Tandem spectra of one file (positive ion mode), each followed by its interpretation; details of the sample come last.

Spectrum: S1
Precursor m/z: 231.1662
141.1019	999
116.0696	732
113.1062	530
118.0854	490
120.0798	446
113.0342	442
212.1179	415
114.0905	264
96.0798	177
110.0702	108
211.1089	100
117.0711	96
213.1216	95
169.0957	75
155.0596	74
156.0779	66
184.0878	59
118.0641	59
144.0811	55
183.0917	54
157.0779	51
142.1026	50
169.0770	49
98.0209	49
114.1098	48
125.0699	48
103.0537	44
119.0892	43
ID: Candidate ion formulas, none certain: C11H23N2O3+ 0.14. tR 1.8 min.

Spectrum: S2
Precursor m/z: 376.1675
102.0537	999 C4H8NO2+
217.0824	774
122.0698	390 C6H8N3+
132.1010	276 C6H14NO2+
95.0593	257 C5H7N2+
235.1550	250
116.0694	227 C5H10NO2+
245.0761	207 C9H13N2O6+
199.0716	205 C8H11N2O4+
182.0446	181 C8H8NO4+
130.0488	176 C5H8NO3+
197.1283	152 C10H17N2O2+
263.1520	139
243.1339	105 C11H19N2O4+
154.0511	103
172.0594	100 C7H10NO4+
201.1222	96 C9H17N2O3+
136.0752	94 C8H10NO+
110.0703	82 C5H8N3+
218.0857	71
100.0762	71 C5H10NO+
171.0765	65 C7H11N2O3+
217.1039	64
133.0604	63 C4H9N2O3+
123.0738	60
228.0485	53 C9H10NO6+
136.0378	50 C7H6NO2+
120.0800	48 C8H10N+
ID: Likely formula C15H25N3O8 ([M+H]+, ion C15H26N3O8+). Likely class: Polypeptides. tR 1.8 min.
Structure candidates for C15H25N3O8 [M+H]+, most likely first: 7% Asp-Glu-Ile, CCC(C)C(NC(=O)C(CCC(=O)O)NC(=O)C(N)CC(=O)O)C(=O)O; 6% Asp-Glu-Leu, CC(C)CC(NC(=O)C(CCC(=O)O)NC(=O)C(N)CC(=O)O)C(=O)O; 87% not listed

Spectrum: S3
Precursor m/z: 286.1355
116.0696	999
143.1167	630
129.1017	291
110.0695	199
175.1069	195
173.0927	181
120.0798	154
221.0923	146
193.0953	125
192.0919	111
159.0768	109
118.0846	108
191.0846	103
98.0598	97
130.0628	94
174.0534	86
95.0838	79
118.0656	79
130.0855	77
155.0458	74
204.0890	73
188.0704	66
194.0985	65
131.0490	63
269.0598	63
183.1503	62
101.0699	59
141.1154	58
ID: Fragments with one fitting formula: 118.0846 C5H12NO2+, 116.0696 C5H10NO2+, 101.0699 C4H9N2O+. tR 2.2 min.

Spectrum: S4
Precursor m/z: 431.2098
116.0699	999 C5H10NO2+
199.0710	599 C8H11N2O4+
217.0816	481 C8H13N2O5+
298.1394	400 C13H20N3O5+
189.0869	357 C7H13N2O4+
171.0767	352 C7H11N2O3+
160.0431	351
215.1393	254
126.0550	253 C6H8NO2+
197.1278	239 C10H17N2O2+
270.1444	155
143.0808	123 C6H11N2O2+
316.1501	111 C13H22N3O6+
114.0363	88
173.1298	80 C13H17+
132.1002	78 C6H14NO2+
211.1080	72
98.0592	71 C5H8NO+
129.1026	67
219.0430	62
102.0539	61 C4H8NO2+
173.0569	61
202.0178	60
130.0498	59 C5H8NO3+
158.1181	58 C8H16NO2+
144.0646	57 C6H10NO3+
259.1135	57
161.0459	55
ID: Likely formula C18H30N4O8 ([M+H]+, ion C18H31N4O8+). tR 2.1 min.

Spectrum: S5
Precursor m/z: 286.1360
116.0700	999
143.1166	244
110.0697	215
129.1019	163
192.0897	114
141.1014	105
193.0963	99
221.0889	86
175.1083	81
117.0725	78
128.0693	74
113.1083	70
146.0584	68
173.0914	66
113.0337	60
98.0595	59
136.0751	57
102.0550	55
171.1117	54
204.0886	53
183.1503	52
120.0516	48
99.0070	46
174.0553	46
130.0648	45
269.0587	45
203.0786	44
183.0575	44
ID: Fragments with one fitting formula: 116.0700 C5H10NO2+, 113.1083 C6H13N2+, 102.0550 C4H8NO2+. tR 2.1 min.

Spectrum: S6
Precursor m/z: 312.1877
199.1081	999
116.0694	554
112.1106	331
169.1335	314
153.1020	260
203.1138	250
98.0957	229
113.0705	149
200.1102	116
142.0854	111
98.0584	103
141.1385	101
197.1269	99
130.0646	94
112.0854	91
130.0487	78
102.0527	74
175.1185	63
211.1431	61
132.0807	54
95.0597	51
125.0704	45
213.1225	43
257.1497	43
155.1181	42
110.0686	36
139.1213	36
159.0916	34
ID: Fragments with one fitting formula: 141.1385 C8H17N2+, 116.0694 C5H10NO2+, 112.1106 C7H14N+, 102.0527 C4H8NO2+, 98.0957 C6H12N+. tR 2.2 min.

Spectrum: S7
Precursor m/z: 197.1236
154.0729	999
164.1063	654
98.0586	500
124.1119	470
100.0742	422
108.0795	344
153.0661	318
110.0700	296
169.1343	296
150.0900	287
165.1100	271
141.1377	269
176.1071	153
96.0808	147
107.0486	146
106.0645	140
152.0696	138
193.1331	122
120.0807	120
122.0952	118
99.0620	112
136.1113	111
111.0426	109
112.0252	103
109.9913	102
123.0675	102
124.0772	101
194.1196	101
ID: Fragments with one fitting formula: 141.1377 C8H17N2+, 124.1119 C8H14N+. tR 2.1 min.

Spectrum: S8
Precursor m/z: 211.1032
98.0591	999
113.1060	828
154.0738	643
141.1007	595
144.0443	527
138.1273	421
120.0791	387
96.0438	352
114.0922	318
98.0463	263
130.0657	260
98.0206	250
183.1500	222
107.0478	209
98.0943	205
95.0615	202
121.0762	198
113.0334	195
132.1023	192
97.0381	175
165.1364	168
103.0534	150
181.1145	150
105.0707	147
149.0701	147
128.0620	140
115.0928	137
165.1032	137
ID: Fragments with one fitting formula: 113.1060 C6H13N2+, 98.0943 C6H12N+, 95.0615 C5H7N2+. tR 2.1 min.

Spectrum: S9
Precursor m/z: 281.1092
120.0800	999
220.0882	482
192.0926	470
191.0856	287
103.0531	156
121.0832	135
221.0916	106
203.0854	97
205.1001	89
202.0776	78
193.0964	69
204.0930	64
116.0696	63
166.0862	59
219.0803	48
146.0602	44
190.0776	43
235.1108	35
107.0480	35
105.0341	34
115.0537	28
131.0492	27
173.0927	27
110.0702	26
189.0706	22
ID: Best ion formula, uncertain: C13H17N2O5+. A better scan would help confirm this. Much of the strong signal is not assigned to this ion. tR 1.9 min.

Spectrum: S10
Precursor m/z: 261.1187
107.0481	999 C7H7O+
136.0751	573 C8H10NO+
98.0587	216 C5H8NO+
154.0734	192
155.0807	159 C7H11N2O2+
113.0700	126 C5H9N2O+
119.0481	86 C8H7O+
108.0517	73
147.0435	44 C9H7O2+
137.0767	43
96.0433	35
153.0654	32
188.1071	31
120.0798	23
233.1283	22
ID: Likely cyclo(tyrosyl-prolyl), O=C1NC(Cc2ccc(O)cc2)C(=O)N2CCCC12 or a close isomer (C14H16N2O3, [M+H]+). Likely class: Carboxylic acids and derivatives. tR 2.2 min.
Structure candidates for C14H16N2O3 [M+H]+, most likely first: 87% cyclo(tyrosyl-prolyl), O=C1NC(Cc2ccc(O)cc2)C(=O)N2CCCC12; 4% O=C1NC2CCCN(C2=O)C1Cc1ccc(O)cc1; 9% not listed

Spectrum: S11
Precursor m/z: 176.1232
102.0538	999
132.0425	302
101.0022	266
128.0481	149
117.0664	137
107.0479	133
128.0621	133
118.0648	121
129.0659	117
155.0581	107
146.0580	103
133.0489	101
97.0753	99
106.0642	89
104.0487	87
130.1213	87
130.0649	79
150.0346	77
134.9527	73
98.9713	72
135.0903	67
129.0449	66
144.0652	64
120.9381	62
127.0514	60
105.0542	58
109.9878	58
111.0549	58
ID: No annotation. tR 2.0 min.

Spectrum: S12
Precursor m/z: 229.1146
141.1017	999 C7H13N2O+ (loss of C3H4O3)
113.1063	814 C6H13N2+
113.0337	441 C4H5N2O2+
96.0794	273 C6H10N+
211.1072	154 C10H15N2O3+ (loss of H2O)
212.0362	124
116.0698	91 C5H10NO2+
142.1041	67
169.0989	65
114.1088	59
158.0255	59
156.1012	45 C8H14NO2+ (loss of C2H3NO2)
98.0231	42 C4H4NO2+
114.0369	41
212.1115	41
110.0695	39
124.0758	37
114.0910	35
98.0952	32
108.0423	32
97.0818	30
107.0470	28
136.0759	26
112.0619	26
139.0863	25
123.0909	24
125.0704	24
202.0771	23
ID: Likely formula C10H16N2O4 ([M+H]+, ion C10H17N2O4+). A better scan would help confirm this. tR 2.2 min.

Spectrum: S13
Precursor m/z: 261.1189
107.0480	999 C7H7O+
136.0751	657 C8H10NO+
154.0731	205
98.0590	202 C5H8NO+
155.0806	174 C7H11N2O2+
113.0700	127 C5H9N2O+
119.0487	99 C8H7O+
108.0517	80
137.0777	54
96.0432	44 C5H6NO+
120.0803	40 C8H10N+
147.0438	40 C9H7O2+
153.0651	34
188.1068	27
233.1296	24
ID: Likely cyclo(tyrosyl-prolyl), O=C1NC(Cc2ccc(O)cc2)C(=O)N2CCCC12 or a close isomer (C14H16N2O3, [M+H]+). Likely class: Carboxylic acids and derivatives. tR 1.9 min.
Structure candidates for C14H16N2O3 [M+H]+, most likely first: 87% cyclo(tyrosyl-prolyl), O=C1NC(Cc2ccc(O)cc2)C(=O)N2CCCC12; 4% O=C1NC2CCCN(C2=O)C1Cc1ccc(O)cc1; 9% not listed

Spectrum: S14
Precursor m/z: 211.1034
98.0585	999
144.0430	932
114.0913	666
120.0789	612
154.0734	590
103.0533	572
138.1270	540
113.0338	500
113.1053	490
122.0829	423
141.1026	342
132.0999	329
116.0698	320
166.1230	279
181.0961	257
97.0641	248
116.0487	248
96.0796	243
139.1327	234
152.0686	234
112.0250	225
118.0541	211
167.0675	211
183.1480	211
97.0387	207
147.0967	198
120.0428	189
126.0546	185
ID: Fragments with one fitting formula: 116.0698 C5H10NO2+, 113.1053 C6H13N2+. tR 1.9 min.

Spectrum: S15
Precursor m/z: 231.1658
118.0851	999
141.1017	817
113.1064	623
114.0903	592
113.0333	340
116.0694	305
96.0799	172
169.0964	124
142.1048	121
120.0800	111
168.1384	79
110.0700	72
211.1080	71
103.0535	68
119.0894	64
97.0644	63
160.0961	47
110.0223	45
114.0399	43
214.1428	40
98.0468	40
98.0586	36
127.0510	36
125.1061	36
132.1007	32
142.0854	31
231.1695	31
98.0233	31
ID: Not annotated. tR 2.1 min.

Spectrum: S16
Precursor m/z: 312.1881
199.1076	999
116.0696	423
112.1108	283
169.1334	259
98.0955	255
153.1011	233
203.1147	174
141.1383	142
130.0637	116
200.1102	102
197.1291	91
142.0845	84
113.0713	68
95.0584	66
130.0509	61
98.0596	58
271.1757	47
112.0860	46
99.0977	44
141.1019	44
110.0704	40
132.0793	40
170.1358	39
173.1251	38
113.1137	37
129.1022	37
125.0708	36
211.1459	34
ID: Fragments with one fitting formula: 141.1383 C8H17N2+, 116.0696 C5H10NO2+, 113.0713 C5H9N2O+, 112.1108 C7H14N+, 98.0955 C6H12N+. tR 2.1 min.

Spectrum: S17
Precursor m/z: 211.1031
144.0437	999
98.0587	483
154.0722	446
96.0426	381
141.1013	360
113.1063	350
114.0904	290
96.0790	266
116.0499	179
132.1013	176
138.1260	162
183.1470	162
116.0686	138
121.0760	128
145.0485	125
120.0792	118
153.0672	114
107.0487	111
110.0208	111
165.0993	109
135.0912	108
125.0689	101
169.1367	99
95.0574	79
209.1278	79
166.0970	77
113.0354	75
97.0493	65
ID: Losses from the precursor: CH2O2 to 165.0993. Fragments with one fitting formula: 116.0686 C5H10NO2+, 113.1063 C6H13N2+. tR 2.2 min.

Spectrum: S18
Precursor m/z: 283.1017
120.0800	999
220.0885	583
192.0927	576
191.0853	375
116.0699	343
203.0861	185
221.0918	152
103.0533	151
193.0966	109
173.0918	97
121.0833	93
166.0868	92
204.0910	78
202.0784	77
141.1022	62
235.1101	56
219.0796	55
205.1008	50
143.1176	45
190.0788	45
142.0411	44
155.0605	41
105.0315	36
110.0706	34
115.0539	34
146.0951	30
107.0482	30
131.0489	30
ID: Ion formula C14H16N2NaO3+; adduct and structure open. This ion alone may not settle the call. tR 1.9 min.

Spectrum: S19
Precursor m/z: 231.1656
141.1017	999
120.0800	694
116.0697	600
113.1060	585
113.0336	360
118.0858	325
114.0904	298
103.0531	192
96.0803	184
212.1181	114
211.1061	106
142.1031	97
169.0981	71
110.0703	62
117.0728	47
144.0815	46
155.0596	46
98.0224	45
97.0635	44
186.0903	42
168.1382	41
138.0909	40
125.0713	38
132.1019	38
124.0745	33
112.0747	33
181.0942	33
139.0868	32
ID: No confident match or formula. tR 1.9 min.

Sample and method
Sample origin: Photorhabdus or Xenorhabdus
Mass spectrometer: impact
Preparation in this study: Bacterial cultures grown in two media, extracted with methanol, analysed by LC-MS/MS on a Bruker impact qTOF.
Material: bacterial culture extract
Extract: methanol
Method: Bruker impact qTOF LC-MS/MS
Title: PhotoXeno Thai screen
Keywords: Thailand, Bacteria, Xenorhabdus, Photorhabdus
